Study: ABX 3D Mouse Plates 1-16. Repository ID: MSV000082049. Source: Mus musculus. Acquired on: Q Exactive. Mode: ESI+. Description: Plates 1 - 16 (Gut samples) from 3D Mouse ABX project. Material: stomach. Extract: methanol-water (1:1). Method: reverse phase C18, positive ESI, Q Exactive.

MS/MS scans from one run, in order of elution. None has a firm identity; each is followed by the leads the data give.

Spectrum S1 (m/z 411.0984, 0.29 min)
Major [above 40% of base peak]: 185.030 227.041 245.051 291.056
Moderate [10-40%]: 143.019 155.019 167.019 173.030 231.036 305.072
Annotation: Precursor loses C6H12O6 to 231.036.

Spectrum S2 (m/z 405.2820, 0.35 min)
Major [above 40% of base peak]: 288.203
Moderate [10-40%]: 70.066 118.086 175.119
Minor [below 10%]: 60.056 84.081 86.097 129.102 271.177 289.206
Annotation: Best ion formula, uncertain: C17H37N6O5+. Another ion of the same compound would help confirm this.
Fragment ions: 70.066 C4H8N+; 84.081 C5H10N+; 86.097 C5H12N+; 118.086 C5H12NO2+; 129.102 C6H13N2O+; 175.119 C6H15N4O2+; 271.177 C12H23N4O3+ (loss of C5H14N2O2); 288.203 C12H26N5O3+ (loss of C5H11NO2)

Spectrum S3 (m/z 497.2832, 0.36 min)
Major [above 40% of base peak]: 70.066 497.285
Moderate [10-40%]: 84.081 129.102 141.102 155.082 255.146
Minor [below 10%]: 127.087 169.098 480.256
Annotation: [M+H]+ of C21H36N8O6; a weak lead is Enterostatin, CC(N)C(=O)N1CCCC1C(=O)NCC(=O)N1CCCC1C(=O)NC(CCCNC(=N)N)C(=O)O or something close to it.
Ranked candidates for C21H36N8O6 [M+H]+: 0.57 Enterostatin, CC(N)C(=O)N1CCCC1C(=O)NCC(=O)N1CCCC1C(=O)NC(CCCNC(=N)N)C(=O)O; 0.43 something else
Fragment ions: 70.066 C4H8N+; 84.081 C5H10N+; 127.087 C6H11N2O+; 129.102 C6H13N2O+; 141.102 C7H13N2O+; 155.082 C7H11N2O2+; 169.098 C8H13N2O2+; 255.146 C11H19N4O3+; 480.256 C21H34N7O6+ (loss of NH3); 497.285 C21H37N8O6+ precursor

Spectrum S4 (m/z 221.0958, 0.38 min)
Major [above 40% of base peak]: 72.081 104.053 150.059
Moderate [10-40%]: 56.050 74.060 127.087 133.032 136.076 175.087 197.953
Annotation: [M+H]+ of C8H16N2O3S; a weak lead is Alanyl-methionine, CSCCC(NC(=O)C(C)N)C(=O)O or something close to it. Likely class: Carboxylic acids and derivatives.
Ranked candidates for C8H16N2O3S [M+H]+: 0.55 Alanyl-methionine, CSCCC(NC(=O)C(C)N)C(=O)O; 0.45 something else
Fragment ions: 56.050 C3H6N+ (loss of C5H11NO3S); 72.081 C4H10N+ (loss of C4H7NO3S); 74.060 C3H8NO+ (loss of C5H9NO2S); 104.053 C4H10NS+ (loss of C4H7NO3); 127.087 C6H11N2O+ (loss of C2H6O2S); 133.032 C5H9O2S+ (loss of C3H8N2O); 136.076 C8H10NO+ (loss of H7NO2S); 150.059 C5H12NO2S+ (loss of C3H5NO)

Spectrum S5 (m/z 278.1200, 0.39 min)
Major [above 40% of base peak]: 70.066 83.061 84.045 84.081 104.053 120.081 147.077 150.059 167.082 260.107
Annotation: Low-mass fragments fit 120.081 C8H10N+, 84.081 C5H10N+, 84.045 C4H6NO+, 70.066 C4H8N+. Ranked ion formulas (unconfirmed): C15H20NO2S+ (53% of fragment height).

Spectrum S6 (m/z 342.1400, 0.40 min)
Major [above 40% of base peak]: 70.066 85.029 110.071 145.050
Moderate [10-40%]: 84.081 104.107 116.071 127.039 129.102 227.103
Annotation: Best ion formula, uncertain: C12H24NO10+.
Fragment ions: 85.029 C4H5O2+; 127.039 C6H7O3+; 145.050 C6H9O4+ (loss of C6H15NO6)

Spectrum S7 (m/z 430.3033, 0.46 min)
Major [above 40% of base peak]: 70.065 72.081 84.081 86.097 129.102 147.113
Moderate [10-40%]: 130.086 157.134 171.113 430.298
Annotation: [M+H]+ of C20H39N5O5; a weak lead is CCC(C)C(N)C(=O)NC(C(=O)NC(C)C(=O)NC(CCCCN)C(=O)O)C(C)C or something close to it.
Fragment ions: 70.065 C4H8N+; 72.081 C4H10N+; 84.081 C5H10N+; 86.097 C5H12N+; 129.102 C6H13N2O+; 130.086 C6H12NO2+; 147.113 C6H15N2O2+; 157.134 C8H17N2O+; 171.113 C8H15N2O2+; 430.298 C20H40N5O5+ precursor

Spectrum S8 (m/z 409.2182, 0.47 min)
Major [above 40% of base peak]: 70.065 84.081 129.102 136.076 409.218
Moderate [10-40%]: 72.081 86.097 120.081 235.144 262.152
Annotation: [M+H]+ of C18H28N6O5; a weak lead is Arg-Ser-Phe, NC(N)=NCCCC(N)C(=O)NC(CO)C(=O)NC(Cc1ccccc1)C(=O)O or something close to it.
Ranked candidates for C18H28N6O5 [M+H]+: 0.62 Arg-Ser-Phe, NC(N)=NCCCC(N)C(=O)NC(CO)C(=O)NC(Cc1ccccc1)C(=O)O; 0.38 something else
Fragment ions: 70.065 C4H8N+; 72.081 C4H10N+; 84.081 C5H10N+; 86.097 C5H12N+; 120.081 C8H10N+; 129.102 C6H13N2O+; 136.076 C8H10NO+; 235.144 C13H19N2O2+ (loss of C5H10N4O3); 262.152 C9H20N5O4+ (loss of C9H9NO); 409.218 C18H29N6O5+ precursor

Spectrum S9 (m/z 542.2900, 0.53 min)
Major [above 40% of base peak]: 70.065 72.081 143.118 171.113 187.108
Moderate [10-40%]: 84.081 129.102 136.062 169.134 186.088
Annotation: Low-mass fragments fit 171.113 C8H15N2O2+, 169.134 C9H17N2O+, 143.118 C7H15N2O+, 136.062 C5H6N5+, 129.102 C6H13N2O+, 84.081 C5H10N+, 72.081 C4H10N+, 70.065 C4H8N+.

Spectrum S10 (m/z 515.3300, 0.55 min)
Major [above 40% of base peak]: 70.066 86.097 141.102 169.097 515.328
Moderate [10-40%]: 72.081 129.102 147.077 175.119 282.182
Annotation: Low-mass fragments fit 169.097 C8H13N2O2+, 147.077 C5H11N2O3+, 141.102 C7H13N2O+, 129.102 C6H13N2O+, 86.097 C5H12N+, 72.081 C4H10N+, 70.066 C4H8N+.

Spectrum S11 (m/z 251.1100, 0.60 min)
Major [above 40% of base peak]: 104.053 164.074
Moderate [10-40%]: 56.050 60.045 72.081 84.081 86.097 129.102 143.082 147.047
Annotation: Low-mass fragments fit 143.082 C6H11N2O2+, 129.102 C6H13N2O+, 86.097 C5H12N+, 84.081 C5H10N+, 72.081 C4H10N+, 60.045 C2H6NO+.

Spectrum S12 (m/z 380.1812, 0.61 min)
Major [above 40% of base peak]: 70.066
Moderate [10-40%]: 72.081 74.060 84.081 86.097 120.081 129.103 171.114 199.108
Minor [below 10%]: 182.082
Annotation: [M+H]+ of C18H25N3O6; probably Pro-Thr-Tyr, CC(O)C(NC(=O)C1CCCN1)C(=O)NC(Cc1ccc(O)cc1)C(=O)O or a near isomer.
Ranked candidates for C18H25N3O6 [M+H]+: 0.77 Pro-Thr-Tyr, CC(O)C(NC(=O)C1CCCN1)C(=O)NC(Cc1ccc(O)cc1)C(=O)O; 0.03 Pro-Tyr-Thr, CC(O)C(NC(=O)C(Cc1ccc(O)cc1)NC(=O)C1CCCN1)C(=O)O; 0.20 something else
Fragment ions: 70.066 C4H8N+; 72.081 C4H10N+; 74.060 C3H8NO+; 84.081 C5H10N+; 86.097 C5H12N+; 120.081 C8H10N+; 129.103 C6H13N2O+; 171.114 C8H15N2O2+; 182.082 C9H12NO3+ (loss of C9H14N2O3); 199.108 C9H15N2O3+ (loss of C9H11NO3)

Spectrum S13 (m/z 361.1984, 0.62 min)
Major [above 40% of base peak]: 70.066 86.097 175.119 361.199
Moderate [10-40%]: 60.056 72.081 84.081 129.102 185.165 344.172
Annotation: Best ion formula, uncertain: C17H25N6O3+. Likely class: Carboxylic acids and derivatives.
Ranked candidates for C17H24N6O3 [M+H]+: 0.39 N=C(N)NCCCC(N)C(=O)NC(Cc1c[nH]c2ccccc12)C(=O)O; 0.03 tryptophylarginine, NC(N)=NCCCC(NC(=O)C(N)Cc1c[nH]c2ccccc12)C(=O)O; 0.58 something else
Fragment ions: 70.066 C4H8N+; 72.081 C4H10N+; 84.081 C5H10N+; 86.097 C5H12N+; 129.102 C6H13N2O+; 175.119 C6H15N4O2+ (loss of C11H10N2O); 185.165 C10H21N2O+ (loss of C7H4N4O2); 344.172 C17H22N5O3+ (loss of NH3); 361.199 C17H25N6O3+ precursor

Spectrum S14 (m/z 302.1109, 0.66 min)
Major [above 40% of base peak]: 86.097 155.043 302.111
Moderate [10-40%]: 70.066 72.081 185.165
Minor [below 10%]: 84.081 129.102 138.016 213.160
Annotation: [M+Na]+ of C13H17N3O4; a weak lead is Phe-Asn, NC(=O)CC(NC(=O)C(N)Cc1ccccc1)C(=O)O or something close to it. Likely class: Carboxylic acids and derivatives.
Ranked candidates for C13H17N3O4 [M+Na]+: 0.56 Phe-Asn, NC(=O)CC(NC(=O)C(N)Cc1ccccc1)C(=O)O; 0.44 something else
Fragment ions: 70.066 C4H8N+; 72.081 C4H10N+; 84.081 C5H10N+; 86.097 C5H12N+; 129.102 C6H13N2O+ (loss of C7H4NNaO3); 138.016 C4H5NNaO3+ (loss of C9H12N2O); 155.043 C4H8N2NaO3+ (loss of C9H9NO); 302.111 C13H17N3NaO4+ precursor

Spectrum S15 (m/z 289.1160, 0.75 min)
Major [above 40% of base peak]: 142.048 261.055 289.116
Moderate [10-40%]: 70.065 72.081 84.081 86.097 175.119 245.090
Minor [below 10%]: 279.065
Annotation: [M+Na]+ of C13H18N2O4; probably H-Thr-Phe-OH, CC(O)C(N)C(=O)NC(Cc1ccccc1)C(=O)O or a near isomer.
Ranked candidates for C13H18N2O4 [M+Na]+: 0.89 H-Thr-Phe-OH, CC(O)C(N)C(=O)NC(Cc1ccccc1)C(=O)O; 0.11 something else
Fragment ions: 70.065 C4H8N+; 72.081 C4H10N+; 84.081 C5H10N+; 86.097 C5H12N+; 142.048 C4H9NNaO3+ (loss of C9H9NO); 245.090 C11H14N2NaO3+ (loss of C2H4O); 289.116 C13H18N2NaO4+ precursor

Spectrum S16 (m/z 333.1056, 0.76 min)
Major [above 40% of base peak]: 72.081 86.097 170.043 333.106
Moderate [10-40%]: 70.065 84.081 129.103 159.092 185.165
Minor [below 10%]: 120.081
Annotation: Likely formula C14H18N2O6 ([M+Na]+, ion C14H18N2NaO6+).
Fragment ions: 70.065 C4H8N+; 72.081 C4H10N+; 84.081 C5H10N+; 86.097 C5H12N+; 120.081 C8H10N+; 129.103 C6H13N2O+; 159.092 C10H11N2+ (loss of C4H7NaO6); 170.043 C5H9NNaO4+ (loss of C9H9NO2); 333.106 C14H18N2NaO6+ precursor

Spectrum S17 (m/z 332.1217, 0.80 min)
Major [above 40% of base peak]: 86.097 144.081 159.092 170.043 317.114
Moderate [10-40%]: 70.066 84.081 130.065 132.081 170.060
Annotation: Best ion formula, uncertain: C14H19N3NaO5+. Another ion of the same compound would help confirm this.
Fragment ions: 70.066 C4H8N+; 84.081 C5H10N+; 86.097 C5H12N+; 130.065 C9H8N+; 132.081 C9H10N+; 144.081 C10H10N+ (loss of C4H9N2NaO5); 159.092 C10H11N2+ (loss of C4H8NNaO5); 170.043 C5H9NNaO4+ (loss of C9H10N2O); 170.060 C11H8NO+ (loss of C3H11N2NaO4)

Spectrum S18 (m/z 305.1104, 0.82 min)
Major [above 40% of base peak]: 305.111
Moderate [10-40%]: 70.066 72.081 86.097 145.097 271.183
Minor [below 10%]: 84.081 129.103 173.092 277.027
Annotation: Likely formula C13H18N2O5 ([M+Na]+, ion C13H18N2NaO5+).
Fragment ions: 70.066 C4H8N+; 72.081 C4H10N+; 84.081 C5H10N+; 86.097 C5H12N+; 129.103 C6H13N2O+ (loss of C7H5NaO4); 145.097 C6H13N2O2+ (loss of C7H5NaO3); 173.092 C7H13N2O3+ (loss of C6H5NaO2); 305.111 C13H18N2NaO5+ precursor

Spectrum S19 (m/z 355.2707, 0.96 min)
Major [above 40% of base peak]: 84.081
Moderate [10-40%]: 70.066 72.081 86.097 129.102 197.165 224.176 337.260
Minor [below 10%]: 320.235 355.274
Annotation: Likely formula C18H34N4O3 ([M+H]+, ion C18H35N4O3+).
Fragment ions: 70.066 C4H8N+; 72.081 C4H10N+; 84.081 C5H10N+; 86.097 C5H12N+; 129.102 C6H13N2O+; 197.165 C11H21N2O+ (loss of C7H14N2O2); 224.176 C12H22N3O+ (loss of C6H13NO2); 337.260 C18H33N4O2+ (loss of H2O); 355.274 C18H35N4O3+ precursor

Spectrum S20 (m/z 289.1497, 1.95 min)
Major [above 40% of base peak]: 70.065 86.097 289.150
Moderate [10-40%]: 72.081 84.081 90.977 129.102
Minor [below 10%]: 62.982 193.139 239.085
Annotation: Low-mass fragments fit 129.102 C6H13N2O+, 86.097 C5H12N+, 84.081 C5H10N+, 72.081 C4H10N+, 70.065 C4H8N+.

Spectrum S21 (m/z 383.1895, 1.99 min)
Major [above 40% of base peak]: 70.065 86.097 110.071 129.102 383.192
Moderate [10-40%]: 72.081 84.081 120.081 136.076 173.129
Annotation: Low-mass fragments fit 136.076 C8H10NO+, 129.102 C6H13N2O+, 120.081 C8H10N+, 110.071 C5H8N3+, 86.097 C5H12N+, 84.081 C5H10N+, 72.081 C4H10N+, 70.065 C4H8N+. Ranked ion formulas (unconfirmed): C21H27N4OS+ (70% of fragment height).

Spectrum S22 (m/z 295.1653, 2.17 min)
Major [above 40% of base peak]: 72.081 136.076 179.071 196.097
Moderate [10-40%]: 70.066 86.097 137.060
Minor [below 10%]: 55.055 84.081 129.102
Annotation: [M+H]+ of C15H22N2O4; a weak lead is COC(=O)C(Cc1ccc(O)cc1)NC(=O)C(N)C(C)C or something close to it. Likely class: Carboxylic acids and derivatives.
Ranked candidates for C15H22N2O4 [M+H]+: 0.54 COC(=O)C(Cc1ccc(O)cc1)NC(=O)C(N)C(C)C; 0.46 something else
Fragment ions: 55.055 C4H7+; 70.066 C4H8N+; 72.081 C4H10N+; 84.081 C5H10N+; 86.097 C5H12N+; 129.102 C6H13N2O+ (loss of C9H10O3); 136.076 C8H10NO+ (loss of C7H13NO3); 137.060 C8H9O2+ (loss of C7H14N2O2); 179.071 C10H11O3+ (loss of C5H12N2O); 196.097 C10H14NO3+ (loss of C5H9NO)

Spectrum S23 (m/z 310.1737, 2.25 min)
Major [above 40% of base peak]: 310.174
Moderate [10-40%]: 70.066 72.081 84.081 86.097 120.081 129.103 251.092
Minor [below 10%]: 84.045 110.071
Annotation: Best ion formula, uncertain: C13H25N3NaO4+.
Fragment ions: 70.066 C4H8N+; 72.081 C4H10N+; 84.045 C4H6NO+; 84.081 C5H10N+; 86.097 C5H12N+; 110.071 C5H8N3+; 120.081 C8H10N+ (loss of C5H15N2NaO4); 129.103 C6H13N2O+ (loss of C7H12NNaO3); 310.174 C13H25N3NaO4+ precursor

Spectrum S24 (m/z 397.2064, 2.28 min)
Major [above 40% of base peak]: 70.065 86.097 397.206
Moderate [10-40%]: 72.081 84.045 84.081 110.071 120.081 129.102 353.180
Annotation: Best ion formula, uncertain: C16H30N4NaO6+.
Fragment ions: 70.065 C4H8N+; 72.081 C4H10N+; 84.045 C4H6NO+; 84.081 C5H10N+; 86.097 C5H12N+; 110.071 C5H8N3+; 120.081 C8H10N+; 129.102 C6H13N2O+; 353.180 C14H26N4NaO5+ (loss of C2H4O); 397.206 C16H30N4NaO6+ precursor

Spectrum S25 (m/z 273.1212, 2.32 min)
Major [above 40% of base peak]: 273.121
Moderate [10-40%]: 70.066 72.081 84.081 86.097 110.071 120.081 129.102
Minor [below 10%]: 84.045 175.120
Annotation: [M+Na]+ of C13H18N2O3; a weak lead is COC(=O)C(Cc1ccccc1)NC(=O)C(C)N or something close to it. Another ion of the same compound would help confirm this.
Fragment ions: 70.066 C4H8N+; 72.081 C4H10N+; 84.045 C4H6NO+ (loss of C9H12NNaO2); 84.081 C5H10N+ (loss of C8H8NNaO3); 86.097 C5H12N+ (loss of C8H6NNaO3); 120.081 C8H10N+ (loss of C5H8NNaO3); 129.102 C6H13N2O+ (loss of C7H5NaO2); 175.120 C9H16N2Na+ (loss of C4H2O3); 273.121 C13H18N2NaO3+ precursor

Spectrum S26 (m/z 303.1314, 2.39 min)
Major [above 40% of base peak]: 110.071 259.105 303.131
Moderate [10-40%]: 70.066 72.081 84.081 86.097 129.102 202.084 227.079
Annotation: Likely formula C14H20N2O4 ([M+Na]+, ion C14H20N2NaO4+).
Ranked candidates for C14H20N2O4 [M+Na]+: 0.17 COC(=O)C(Cc1ccccc1)NC(=O)C(N)C(C)O (in silico); 0.83 something else
Fragment ions: 70.066 C4H8N+; 72.081 C4H10N+; 84.081 C5H10N+; 86.097 C5H12N+; 129.102 C6H13N2O+ (loss of C8H7NaO3); 202.084 C10H13NNaO2+ (loss of C4H7NO2); 227.079 C11H12N2NaO2+ (loss of C3H8O2); 259.105 C12H16N2NaO3+ (loss of C2H4O); 303.131 C14H20N2NaO4+ precursor

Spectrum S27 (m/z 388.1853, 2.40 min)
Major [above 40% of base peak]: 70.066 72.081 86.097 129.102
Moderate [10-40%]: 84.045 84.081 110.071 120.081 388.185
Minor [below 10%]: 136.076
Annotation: Best ion formula, uncertain: C18H27N3NaO5+. Another ion of the same compound would help confirm this.
Fragment ions: 70.066 C4H8N+; 72.081 C4H10N+; 84.045 C4H6NO+; 84.081 C5H10N+; 86.097 C5H12N+; 110.071 C5H8N3+; 120.081 C8H10N+; 129.102 C6H13N2O+; 136.076 C8H10NO+; 388.185 C18H27N3NaO5+ precursor

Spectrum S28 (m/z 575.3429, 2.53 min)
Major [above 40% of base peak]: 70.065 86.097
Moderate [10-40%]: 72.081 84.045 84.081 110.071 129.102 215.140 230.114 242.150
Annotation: Likely formula C25H46N6O9 ([M+H]+, ion C25H47N6O9+).
Ranked candidates for C25H46N6O9 [M+H]+: 0.05 CCC(C)C(N)C(=O)NC(C(=O)NC(CC(C)C)C(=O)NC(C(=O)NC(CCC(N)=O)C(=O)O)C(C)O)C(C)O; 0.05 CC(C)CC(N)C(=O)NC(C(=O)NC(CC(C)C)C(=O)NC(CCC(N)=O)C(=O)NC(C(=O)O)C(C)O)C(C)O (in silico); 0.90 something else
Fragment ions: 70.065 C4H8N+; 72.081 C4H10N+; 84.045 C4H6NO+; 84.081 C5H10N+; 86.097 C5H12N+; 110.071 C5H8N3+; 129.102 C6H13N2O+; 215.140 C10H19N2O3+; 230.114 C9H16N3O4+; 242.150 C11H20N3O3+

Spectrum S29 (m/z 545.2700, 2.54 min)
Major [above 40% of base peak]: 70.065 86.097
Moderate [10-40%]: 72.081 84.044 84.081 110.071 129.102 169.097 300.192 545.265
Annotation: Low-mass fragments fit 169.097 C8H13N2O2+, 129.102 C6H13N2O+, 110.071 C5H8N3+, 86.097 C5H12N+, 84.081 C5H10N+, 84.044 C4H6NO+, 72.081 C4H10N+, 70.065 C4H8N+.

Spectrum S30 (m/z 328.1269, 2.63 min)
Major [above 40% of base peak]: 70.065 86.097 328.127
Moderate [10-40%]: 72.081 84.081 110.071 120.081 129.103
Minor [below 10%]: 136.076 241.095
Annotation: [M+Na]+ of C15H19N3O4; a weak lead is COC(=O)C(Cc1c[nH]c2ccccc12)NC(=O)C(N)CO or something close to it. Another ion of the same compound would help confirm this.
Fragment ions: 70.065 C4H8N+; 72.081 C4H10N+; 84.081 C5H10N+; 86.097 C5H12N+; 110.071 C5H8N3+; 120.081 C8H10N+; 129.103 C6H13N2O+ (loss of C9H6NNaO3); 136.076 C8H10NO+ (loss of C7H9N2NaO3); 241.095 C12H14N2NaO2+ (loss of C3H5NO2); 328.127 C15H19N3NaO4+ precursor
